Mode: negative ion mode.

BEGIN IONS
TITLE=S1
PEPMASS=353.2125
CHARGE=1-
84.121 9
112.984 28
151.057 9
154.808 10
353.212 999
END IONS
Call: Tentative composition C23H29O3-. A better scan would help confirm this. Observed at 36.4 min. Energy setting: 21.5.

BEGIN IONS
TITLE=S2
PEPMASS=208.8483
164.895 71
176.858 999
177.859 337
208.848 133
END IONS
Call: Likely inorganic or metal-containing ion. Confidence 0.80. Observed at 36.5 min. Energy setting: 21.5.

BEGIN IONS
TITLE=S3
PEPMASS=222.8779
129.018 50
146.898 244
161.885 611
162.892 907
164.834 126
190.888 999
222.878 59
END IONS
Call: Likely inorganic or metal-containing ion. Confidence 0.80. Observed at 36.4 min. Energy setting: 21.5.

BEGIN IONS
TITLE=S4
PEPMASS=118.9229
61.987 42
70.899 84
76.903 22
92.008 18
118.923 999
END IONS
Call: Likely inorganic or metal-containing ion. Confidence 0.65. The spectrum may be mixed. Observed at 36.4 min. Energy setting: 21.5.

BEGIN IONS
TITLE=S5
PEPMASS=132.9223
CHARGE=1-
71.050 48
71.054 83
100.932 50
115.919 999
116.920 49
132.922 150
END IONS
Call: Likely inorganic or metal-containing ion. A better scan would help confirm this. Confidence 0.77. Observed at 36.4 min. Energy setting: 21.5.

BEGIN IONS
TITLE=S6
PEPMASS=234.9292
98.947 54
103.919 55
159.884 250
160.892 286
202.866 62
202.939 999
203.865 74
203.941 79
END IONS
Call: Likely inorganic or metal-containing ion. Confidence 0.80. Observed at 36.4 min. Energy setting: 21.5.

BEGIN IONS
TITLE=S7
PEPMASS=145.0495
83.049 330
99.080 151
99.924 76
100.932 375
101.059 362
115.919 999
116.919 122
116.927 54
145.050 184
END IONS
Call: Likely inorganic or metal-containing ion. A better scan would help confirm this. Confidence 0.78. The spectrum may be mixed. Observed at 36.4 min. Energy setting: 21.5.

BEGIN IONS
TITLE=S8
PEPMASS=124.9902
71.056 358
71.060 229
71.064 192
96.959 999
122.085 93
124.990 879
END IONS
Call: Likely inorganic or metal-containing ion. A better scan would help confirm this. Confidence 0.78. Observed at 36.4 min. Energy setting: 21.5.

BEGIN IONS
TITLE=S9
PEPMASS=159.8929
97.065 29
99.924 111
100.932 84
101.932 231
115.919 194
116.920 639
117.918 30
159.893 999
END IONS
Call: Likely inorganic or metal-containing ion. Confidence 0.80. The spectrum may be mixed. Observed at 36.4 min. Energy setting: 21.5.

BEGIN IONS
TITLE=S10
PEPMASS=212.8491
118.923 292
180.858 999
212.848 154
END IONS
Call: Likely inorganic or metal-containing ion. Confidence 0.80. The spectrum may be mixed. Observed at 36.4 min. Energy setting: 21.5.

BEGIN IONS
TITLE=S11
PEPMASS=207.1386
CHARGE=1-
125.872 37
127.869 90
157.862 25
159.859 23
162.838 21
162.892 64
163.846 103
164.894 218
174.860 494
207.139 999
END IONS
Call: Likely inorganic or metal-containing ion. Confidence 0.80. The spectrum may be mixed. Observed at 36.4 min. Energy setting: 21.5.

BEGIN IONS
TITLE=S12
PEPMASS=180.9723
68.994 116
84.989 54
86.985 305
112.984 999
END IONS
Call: Likely inorganic or metal-containing ion. Confidence 0.80. Observed at 36.4 min. Energy setting: 21.5.

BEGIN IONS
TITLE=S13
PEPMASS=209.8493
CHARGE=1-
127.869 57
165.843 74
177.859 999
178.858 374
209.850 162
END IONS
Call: Likely inorganic or metal-containing ion. Confidence 0.80. Observed at 36.5 min. Energy setting: 21.5.

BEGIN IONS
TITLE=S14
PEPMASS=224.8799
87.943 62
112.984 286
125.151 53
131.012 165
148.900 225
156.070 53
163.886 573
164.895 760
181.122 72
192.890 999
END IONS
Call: Likely inorganic or metal-containing ion. Confidence 0.80. Observed at 36.4 min. Energy setting: 21.5.

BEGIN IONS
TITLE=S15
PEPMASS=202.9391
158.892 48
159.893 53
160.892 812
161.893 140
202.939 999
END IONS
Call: Likely inorganic or metal-containing ion. Confidence 0.80. Observed at 36.5 min. Energy setting: 21.5.

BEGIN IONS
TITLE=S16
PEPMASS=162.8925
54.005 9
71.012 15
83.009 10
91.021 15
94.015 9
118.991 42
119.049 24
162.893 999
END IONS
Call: Likely inorganic or metal-containing ion. A better scan would help confirm this. Confidence 0.78. Observed at 36.5 min. Energy setting: 21.5.

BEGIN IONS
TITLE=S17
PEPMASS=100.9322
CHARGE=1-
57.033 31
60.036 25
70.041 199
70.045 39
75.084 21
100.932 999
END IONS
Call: Likely inorganic or metal-containing ion. A better scan would help confirm this. Confidence 0.77. Observed at 36.4 min. Energy setting: 21.5.

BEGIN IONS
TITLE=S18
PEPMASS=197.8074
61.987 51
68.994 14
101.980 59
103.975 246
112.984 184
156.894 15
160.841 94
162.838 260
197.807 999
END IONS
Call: Likely inorganic or metal-containing ion. Confidence 0.80. Observed at 36.4 min. Energy setting: 21.5.

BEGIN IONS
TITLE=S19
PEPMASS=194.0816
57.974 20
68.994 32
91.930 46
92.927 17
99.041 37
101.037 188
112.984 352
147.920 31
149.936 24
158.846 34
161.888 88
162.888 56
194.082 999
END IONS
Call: Likely inorganic or metal-containing ion. A better scan would help confirm this. Confidence 0.78. Observed at 36.4 min. Energy setting: 21.5.

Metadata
Sample origin: Solanum lycopersicum
Instrument: Thermo Q Exactive Plus Orbitrap
Treatment: control (no waterlogging)
Extract: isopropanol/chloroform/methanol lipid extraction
Strain: Moneymaker
Method: C30 reversed phase, negative mode
Material: roots
Title: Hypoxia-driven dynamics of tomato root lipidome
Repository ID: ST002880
